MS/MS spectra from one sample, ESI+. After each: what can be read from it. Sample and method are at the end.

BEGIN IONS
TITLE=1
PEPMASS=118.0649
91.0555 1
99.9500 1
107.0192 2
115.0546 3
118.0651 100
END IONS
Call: Composition C8H8N+; not identified further. This scan alone may not settle the call. tR 129 s.

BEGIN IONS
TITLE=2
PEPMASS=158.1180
95.0855 10 C7H11+ loss of CH5NO2
96.0902 1
99.0436 1
112.0827 1
112.1122 100 C7H14N+ loss of CH2O2
113.1131 3
114.0006 1
116.9391 2
117.0559 5
118.0667 1
123.0807 1
125.0314 1
125.0977 1
130.0639 3
132.0808 3
135.9528 1
141.0565 1
141.9536 1
158.1175 61 C8H16NO2+ precursor
END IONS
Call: Composition C8H16NO2+; not identified further. This scan alone may not settle the call. tR 130 s.
Ranked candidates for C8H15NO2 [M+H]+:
NC(C(=O)O)C1CCCCC1: 0.10
other: 0.90

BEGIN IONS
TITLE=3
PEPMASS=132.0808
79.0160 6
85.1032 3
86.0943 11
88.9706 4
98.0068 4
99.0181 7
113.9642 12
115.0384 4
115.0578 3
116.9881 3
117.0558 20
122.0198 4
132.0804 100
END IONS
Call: Composition C9H10N+; not identified further. This scan alone may not settle the call. tR 130 s.

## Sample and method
Organism or sample type: Homo sapiens
MS platform: maXis 4G
Study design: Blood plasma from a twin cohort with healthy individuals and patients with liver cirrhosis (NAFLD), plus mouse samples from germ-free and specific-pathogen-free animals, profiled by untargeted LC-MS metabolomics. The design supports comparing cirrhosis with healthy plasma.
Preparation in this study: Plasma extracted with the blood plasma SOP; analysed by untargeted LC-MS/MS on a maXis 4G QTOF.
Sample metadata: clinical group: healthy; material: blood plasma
Dataset: Nobel twin study blood plasma
